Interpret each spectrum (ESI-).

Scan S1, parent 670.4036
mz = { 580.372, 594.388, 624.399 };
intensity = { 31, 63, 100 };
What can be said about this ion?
Composition C32H56N5O10-; not identified further.
Assigned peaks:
580.372 = C29H50N5O7- loss of C3H6O3
594.388 = C30H52N5O7- loss of C2H4O3
624.399 = C31H54N5O8- loss of CH2O2

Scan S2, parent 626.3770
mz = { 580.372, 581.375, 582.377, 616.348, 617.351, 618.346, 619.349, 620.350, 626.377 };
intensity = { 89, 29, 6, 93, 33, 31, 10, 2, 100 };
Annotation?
Composition C30H52N5O9-; not identified further. This scan alone may not settle the call.

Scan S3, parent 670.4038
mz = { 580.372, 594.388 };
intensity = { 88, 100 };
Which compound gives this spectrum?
Best ion formula, uncertain: C32H56N5O10-. Another ion of the same compound would help confirm this.
Assigned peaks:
580.372 = C29H50N5O7- loss of C3H6O3
594.388 = C30H52N5O7- loss of C2H4O3

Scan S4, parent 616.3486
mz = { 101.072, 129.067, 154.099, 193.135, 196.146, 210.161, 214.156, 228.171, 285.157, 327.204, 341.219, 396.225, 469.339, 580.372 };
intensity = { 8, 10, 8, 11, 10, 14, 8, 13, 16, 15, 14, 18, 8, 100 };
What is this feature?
Best ion formula, uncertain: C29H51ClN5O7-.
Assigned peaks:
101.072 = C4H9N2O-
129.067 = C5H9N2O2-
154.099 = C7H12N3O-
193.135 = C11H17N2O-
196.146 = C10H18N3O-
210.161 = C11H20N3O-
214.156 = C10H20N3O2-
228.171 = C11H22N3O2-
285.157 = C12H21N4O4-
327.204 = C15H27N4O4-
341.219 = C16H29N4O4-
396.225 = C18H30N5O5-
469.339 = C24H45N4O5- loss of C5H6ClNO2
580.372 = C29H50N5O7- loss of HCl

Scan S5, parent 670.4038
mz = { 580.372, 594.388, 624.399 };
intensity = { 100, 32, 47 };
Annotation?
Composition C32H56N5O10-; not identified further.
Assigned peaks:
580.372 = C29H50N5O7- loss of C3H6O3
594.388 = C30H52N5O7- loss of C2H4O3
624.399 = C31H54N5O8- loss of CH2O2

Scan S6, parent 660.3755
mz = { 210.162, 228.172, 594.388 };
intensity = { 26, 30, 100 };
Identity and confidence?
Ion C31H55ClN5O8-, likely [M+Cl]- of C31H55N5O8; structure open. Another ion of the same compound would help confirm this.
Assigned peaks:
210.162 = C11H20N3O-
228.172 = C11H22N3O2-
594.388 = C30H52N5O7- loss of CH3ClO

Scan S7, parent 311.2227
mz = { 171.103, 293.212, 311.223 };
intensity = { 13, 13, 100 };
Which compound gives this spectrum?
Ion C18H31O4-, likely [M-H]- of C18H32O4; structure open. This scan alone may not settle the call.
Assigned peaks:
171.103 = C9H15O3- loss of C9H16O
293.212 = C18H29O3- loss of H2O
311.223 = precursor

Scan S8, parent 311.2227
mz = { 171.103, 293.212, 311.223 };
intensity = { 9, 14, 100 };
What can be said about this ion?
Ion C18H31O4-, likely [M-H]- of C18H32O4; structure open. This scan alone may not settle the call.
Assigned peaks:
171.103 = C9H15O3- loss of C9H16O
293.212 = C18H29O3- loss of H2O
311.223 = precursor

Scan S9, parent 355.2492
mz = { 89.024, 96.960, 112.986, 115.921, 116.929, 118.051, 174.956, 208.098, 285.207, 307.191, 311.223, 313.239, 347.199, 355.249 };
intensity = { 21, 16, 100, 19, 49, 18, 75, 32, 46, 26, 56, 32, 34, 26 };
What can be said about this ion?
Composition C20H35O5-; not identified further. This scan alone may not settle the call. Some main peaks are unassigned, so the spectrum may be mixed.

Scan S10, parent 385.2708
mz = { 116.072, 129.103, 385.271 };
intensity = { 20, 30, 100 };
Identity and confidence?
Best ion formula, uncertain: C20H37N2O5-.
Assigned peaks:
116.072 = C5H10NO2-
129.103 = C6H13N2O-
385.271 = precursor

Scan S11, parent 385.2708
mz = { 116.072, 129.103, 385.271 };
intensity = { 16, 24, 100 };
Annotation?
Best ion formula, uncertain: C20H37N2O5-.
Assigned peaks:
116.072 = C5H10NO2-
129.103 = C6H13N2O-
385.271 = precursor

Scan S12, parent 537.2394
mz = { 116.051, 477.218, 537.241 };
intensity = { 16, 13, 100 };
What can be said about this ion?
Best ion formula, uncertain: C33H33N2O5-.
Assigned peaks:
116.051 = C8H6N-
477.218 = C31H29N2O3- loss of C2H4O2
537.241 = precursor

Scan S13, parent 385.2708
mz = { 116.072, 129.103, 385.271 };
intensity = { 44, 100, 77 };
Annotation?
Best ion formula, uncertain: C20H37N2O5-.
Assigned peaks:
116.072 = C5H10NO2-
129.103 = C6H13N2O-
385.271 = precursor

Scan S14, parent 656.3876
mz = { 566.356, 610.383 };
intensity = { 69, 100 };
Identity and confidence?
Best ion formula, uncertain: C31H54N5O10-.
Assigned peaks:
566.356 = C28H48N5O7- loss of C3H6O3
610.383 = C30H52N5O8- loss of CH2O2

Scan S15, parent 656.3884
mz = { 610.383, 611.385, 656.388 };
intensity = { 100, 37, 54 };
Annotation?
Best ion formula, uncertain: C31H54N5O10-. This scan alone may not settle the call.
Assigned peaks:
610.383 = C30H52N5O8- loss of CH2O2
656.388 = precursor

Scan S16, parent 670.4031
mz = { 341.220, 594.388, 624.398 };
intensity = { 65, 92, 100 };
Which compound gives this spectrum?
Composition C32H56N5O10-; not identified further.
Assigned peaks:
341.220 = C16H29N4O4-
594.388 = C30H52N5O7- loss of C2H4O3
624.398 = C31H54N5O8- loss of CH2O2

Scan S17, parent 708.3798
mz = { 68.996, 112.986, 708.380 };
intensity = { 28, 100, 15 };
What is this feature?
Ion C32H53F3N5O9-, likely [M+CF3COO]- of C30H53N5O7; structure open. Another ion of the same compound would help confirm this.
Assigned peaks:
68.996 = CF3-
112.986 = C2F3O2-
708.380 = precursor

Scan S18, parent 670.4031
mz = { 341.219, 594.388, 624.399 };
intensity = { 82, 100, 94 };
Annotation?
Composition C32H56N5O10-; not identified further.
Assigned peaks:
341.219 = C16H29N4O4-
594.388 = C30H52N5O7- loss of C2H4O3
624.399 = C31H54N5O8- loss of CH2O2

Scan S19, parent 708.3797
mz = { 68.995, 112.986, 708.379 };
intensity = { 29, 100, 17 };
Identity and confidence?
Ion C32H53F3N5O9-, likely [M+CF3COO]- of C30H53N5O7; structure open. Class: Peptidomimetics. Another ion of the same compound would help confirm this.
Assigned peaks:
68.995 = CF3-
112.986 = C2F3O2-
708.379 = precursor

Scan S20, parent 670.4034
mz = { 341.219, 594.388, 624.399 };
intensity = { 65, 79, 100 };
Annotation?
Composition C32H56N5O10-; not identified further.
Assigned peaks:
341.219 = C16H29N4O4-
594.388 = C30H52N5O7- loss of C2H4O3
624.399 = C31H54N5O8- loss of CH2O2

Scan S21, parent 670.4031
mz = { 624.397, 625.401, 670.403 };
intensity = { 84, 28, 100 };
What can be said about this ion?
Composition C32H56N5O10-; not identified further. This scan alone may not settle the call.
Assigned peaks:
624.397 = C31H54N5O8- loss of CH2O2
670.403 = precursor

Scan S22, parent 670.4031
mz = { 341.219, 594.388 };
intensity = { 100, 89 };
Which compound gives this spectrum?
Composition C32H56N5O10-; not identified further. This scan alone may not settle the call.
Assigned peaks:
341.219 = C16H29N4O4-
594.388 = C30H52N5O7- loss of C2H4O3

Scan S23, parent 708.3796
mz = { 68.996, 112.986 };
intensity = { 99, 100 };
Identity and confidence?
Ion C32H53F3N5O9-, likely [M+CF3COO]- of C30H53N5O7; structure open. Class: Peptidomimetics. Another ion of the same compound would help confirm this.
Assigned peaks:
68.996 = CF3-
112.986 = C2F3O2-

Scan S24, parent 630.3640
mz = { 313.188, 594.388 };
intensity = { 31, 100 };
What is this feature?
Best ion formula, uncertain: C30H53ClN5O7-.
Candidates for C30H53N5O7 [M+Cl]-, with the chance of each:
CCCCCCCC1OC(=O)C(CC(C)C)NC(=O)C(C(C)C)NC(=O)C(C)NC(=O)C(C)NC(=O)CNC(=O)C1C 0.05
emericellamide D, CCCCCCC(C)C1CC(=O)NCC(=O)NC(C(C)C)C(=O)NC(CC(C)C)C(=O)NC(C)C(=O)NC(C)C(=O)O1 0.04
CCCCCCCCCC1OC(=O)C(C)NC(=O)C(C)NC(=O)C(CC(C)C)NC(=O)C(C(C)C)NC(=O)CNC1=O (in silico) 0.03
something else 0.88
Assigned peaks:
313.188 = C14H25N4O4-
594.388 = C30H52N5O7- loss of HCl

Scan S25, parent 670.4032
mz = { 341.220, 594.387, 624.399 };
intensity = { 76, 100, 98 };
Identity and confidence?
Composition C32H56N5O10-; not identified further.
Assigned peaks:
341.220 = C16H29N4O4-
594.387 = C30H52N5O7- loss of C2H4O3
624.399 = C31H54N5O8- loss of CH2O2

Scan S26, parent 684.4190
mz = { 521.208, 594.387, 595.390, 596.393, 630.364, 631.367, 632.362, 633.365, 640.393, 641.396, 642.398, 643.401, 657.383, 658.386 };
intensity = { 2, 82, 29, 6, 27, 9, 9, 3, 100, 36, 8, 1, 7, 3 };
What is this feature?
Best ion formula, uncertain: C33H58N5O10-. Another ion of the same compound would help confirm this.
Assigned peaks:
594.387 = C30H52N5O7- loss of C3H6O3
630.364 = C33H50N4O8-•
640.393 = C31H54N5O9- loss of C2H4O

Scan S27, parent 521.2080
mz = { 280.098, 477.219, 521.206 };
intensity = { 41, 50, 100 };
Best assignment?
Best ion formula, uncertain: C32H29N2O5-.
Assigned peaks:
280.098 = C17H14NO3-
477.219 = C31H29N2O3- loss of CO2
521.206 = precursor

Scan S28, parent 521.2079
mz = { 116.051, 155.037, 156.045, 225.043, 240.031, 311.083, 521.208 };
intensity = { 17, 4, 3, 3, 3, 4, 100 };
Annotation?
Best ion formula, uncertain: C32H29N2O5-. This scan alone may not settle the call.
Assigned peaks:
116.051 = C8H6N-
156.045 = C10H6NO-
225.043 = C13H7NO3-•
311.083 = C20H11N2O2-
521.208 = precursor

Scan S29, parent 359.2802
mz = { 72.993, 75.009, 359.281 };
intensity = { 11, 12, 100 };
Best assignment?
Ion C20H39O5-, likely [M-H]- of C20H40O5; structure open.
Candidates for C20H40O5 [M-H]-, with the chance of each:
O=C(O)C(O)C(O)CCCCCCCCCCCCCCCCCO (in silico) 0.08
CCCCCCCCCCCCCCCCC(O)C(O)C(O)C(=O)O (in silico) 0.07
something else 0.85
Assigned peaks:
72.993 = C2HO3-
75.009 = C2H3O3-
359.281 = precursor
